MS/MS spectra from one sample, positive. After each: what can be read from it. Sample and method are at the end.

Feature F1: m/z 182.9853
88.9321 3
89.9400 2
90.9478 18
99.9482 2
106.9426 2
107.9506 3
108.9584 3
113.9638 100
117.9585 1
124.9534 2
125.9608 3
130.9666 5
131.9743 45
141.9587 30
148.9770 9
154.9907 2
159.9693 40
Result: Reads as iron adduct ion (FeC5H7N2O2+). RT 5.4 min.

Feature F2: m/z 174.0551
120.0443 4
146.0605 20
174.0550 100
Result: C10H8NO2+; most likely C10H7NO2 as [M+H]+. No structure assigned. A better scan would help confirm this. RT 5.5 min.
Candidates for C10H7NO2 [M+H]+, with the chance of each: 1-methylisoquinoline-5,8-dione, Cc1nccc2c1C(=O)C=CC2=O 0.06; N-Phenylmaleimide, O=C1C=CC(=O)N1c1ccccc1 0.04; 2-quinolinecarboxylic acid, O=C(O)c1ccc2ccccc2n1 0.04; other 0.86
Peaks: 174.0550: C10H8NO2+ (precursor); 146.0605: C9H8NO+ (CO lost); 120.0443: C7H6NO+ (C3H2O lost)

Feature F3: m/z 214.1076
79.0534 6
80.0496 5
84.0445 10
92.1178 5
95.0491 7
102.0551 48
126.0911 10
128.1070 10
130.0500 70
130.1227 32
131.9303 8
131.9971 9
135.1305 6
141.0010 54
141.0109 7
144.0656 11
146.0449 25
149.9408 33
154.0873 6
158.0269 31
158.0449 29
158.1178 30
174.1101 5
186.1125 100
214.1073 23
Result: C10H16NO4+; most likely C10H15NO4 as [M+H]+. No structure assigned. RT 5.5 min.
Peaks: 214.1073: C10H16NO4+ (precursor); 186.1125: C9H16NO3+ (CO lost); 158.1178: C8H16NO2+ (C2O2 lost); 158.0449: C6H8NO4+ (C4H8 lost); 154.0873: C8H12NO2+ (C2H4O2 lost); 146.0449: C5H8NO4+ (C5H8 lost); 144.0656: C6H10NO3+ (C4H6O lost); 130.1227: C7H16NO+ (C3O3 lost); 130.0500: C5H8NO3+ (C5H8O lost); 128.1070: C7H14NO+ (C3H2O3 lost); 126.0911: C7H12NO+ (C3H4O3 lost); 102.0551: C4H8NO2+; 95.0491: C6H7O+; 84.0445: C4H6NO+; 80.0496: C5H6N+; 79.0534: C6H7+

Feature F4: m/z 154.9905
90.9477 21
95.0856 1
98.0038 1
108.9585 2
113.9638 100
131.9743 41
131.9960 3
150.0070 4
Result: Likely inorganic or metal-containing ion. RT 5.6 min.

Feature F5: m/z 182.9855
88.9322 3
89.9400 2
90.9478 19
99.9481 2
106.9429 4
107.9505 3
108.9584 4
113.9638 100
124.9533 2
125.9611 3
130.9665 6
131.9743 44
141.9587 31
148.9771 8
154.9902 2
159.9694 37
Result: Likely inorganic or metal-containing ion. RT 5.8 min.

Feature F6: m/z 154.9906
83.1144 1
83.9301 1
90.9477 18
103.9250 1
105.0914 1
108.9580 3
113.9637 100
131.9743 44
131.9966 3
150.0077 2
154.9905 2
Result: Likely inorganic or metal-containing ion. RT 6.0 min.

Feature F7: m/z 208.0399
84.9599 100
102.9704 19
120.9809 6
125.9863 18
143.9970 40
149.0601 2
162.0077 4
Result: Reads as calcium adduct ion (CaC7H10N3O2+). RT 6.1 min.

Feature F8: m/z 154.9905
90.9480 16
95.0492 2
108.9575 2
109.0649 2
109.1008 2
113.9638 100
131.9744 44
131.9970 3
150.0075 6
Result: Reads as iron adduct ion (FeC4H7N2O+). RT 6.3 min.

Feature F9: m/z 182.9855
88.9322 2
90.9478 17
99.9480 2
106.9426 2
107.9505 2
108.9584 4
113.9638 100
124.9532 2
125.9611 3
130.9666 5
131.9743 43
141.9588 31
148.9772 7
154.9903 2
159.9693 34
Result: Likely inorganic or metal-containing ion. RT 6.4 min.

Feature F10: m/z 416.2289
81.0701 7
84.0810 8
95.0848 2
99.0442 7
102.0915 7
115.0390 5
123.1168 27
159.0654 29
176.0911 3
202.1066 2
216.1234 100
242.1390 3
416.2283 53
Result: C20H34NO8+; most likely C20H33NO8 as [M+H]+. No structure assigned. RT 6.6 min.
Candidates for C20H33NO8 [M+H]+, with the chance of each: COC(=O)CCC(=O)OCCN1C(C)(C)CC(OC(=O)CCC(=O)O)CC1(C)C (in silico) 0.13; other 0.87
Peaks: 416.2283: C20H34NO8+ (precursor); 216.1234: C10H18NO4+; 159.0654: C7H11O4+; 123.1168: C9H15+; 115.0390: C5H7O3+; 102.0915: C5H12NO+; 99.0442: C5H7O2+; 84.0810: C5H10N+; 81.0701: C6H9+

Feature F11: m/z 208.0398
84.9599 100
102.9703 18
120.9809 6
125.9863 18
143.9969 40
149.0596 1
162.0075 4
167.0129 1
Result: Reads as calcium adduct ion (CaC7H10N3O2+). RT 6.8 min.

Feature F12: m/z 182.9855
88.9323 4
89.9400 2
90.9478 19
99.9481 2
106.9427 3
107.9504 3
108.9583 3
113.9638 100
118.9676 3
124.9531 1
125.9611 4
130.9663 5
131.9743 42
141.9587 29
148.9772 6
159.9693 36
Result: Likely inorganic or metal-containing ion. RT 6.9 min.

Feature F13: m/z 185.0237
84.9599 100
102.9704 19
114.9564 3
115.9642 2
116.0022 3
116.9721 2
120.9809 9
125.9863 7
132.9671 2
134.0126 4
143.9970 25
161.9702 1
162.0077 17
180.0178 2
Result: Reads as calcium adduct ion (CaC5H9N2O3+). RT 7.2 min.

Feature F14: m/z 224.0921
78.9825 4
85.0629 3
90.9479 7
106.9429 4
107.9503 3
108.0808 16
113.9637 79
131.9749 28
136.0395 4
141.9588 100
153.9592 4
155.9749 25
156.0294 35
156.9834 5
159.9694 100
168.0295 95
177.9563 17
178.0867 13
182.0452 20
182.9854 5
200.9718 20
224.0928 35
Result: The ion is C11H14NO4+. A better scan would help confirm this. Much of the strong signal is not assigned to this ion. RT 7.3 min.

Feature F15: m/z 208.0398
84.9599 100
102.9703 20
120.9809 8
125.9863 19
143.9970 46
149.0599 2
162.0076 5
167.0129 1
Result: Reads as calcium adduct ion (CaC7H10N3O2+). RT 7.3 min.

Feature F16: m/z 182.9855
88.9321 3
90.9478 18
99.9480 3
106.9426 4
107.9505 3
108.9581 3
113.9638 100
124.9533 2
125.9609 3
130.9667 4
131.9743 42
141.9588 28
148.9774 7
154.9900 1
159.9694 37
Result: Likely inorganic or metal-containing ion. RT 7.5 min.

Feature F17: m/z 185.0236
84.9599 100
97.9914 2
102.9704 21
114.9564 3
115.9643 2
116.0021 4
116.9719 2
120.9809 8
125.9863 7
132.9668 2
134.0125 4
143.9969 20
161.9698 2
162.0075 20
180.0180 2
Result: Reads as calcium adduct ion (CaC5H9N2O3+). RT 7.6 min.

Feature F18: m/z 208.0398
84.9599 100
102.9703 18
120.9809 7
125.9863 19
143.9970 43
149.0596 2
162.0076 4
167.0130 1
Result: Reads as calcium adduct ion (CaC7H10N3O2+). RT 7.6 min.

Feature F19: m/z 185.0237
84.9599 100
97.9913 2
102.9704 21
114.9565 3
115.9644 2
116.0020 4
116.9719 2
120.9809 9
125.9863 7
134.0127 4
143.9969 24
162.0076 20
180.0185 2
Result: Reads as calcium adduct ion (CaC5H9N2O3+). RT 8.0 min.

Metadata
Organism: Serratia plymuthica
Mass spectrometer: Q-Exactive
Preparation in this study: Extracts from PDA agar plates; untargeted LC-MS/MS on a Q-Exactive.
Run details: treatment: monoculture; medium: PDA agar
Dataset: Fusarium - Serratia Interaction
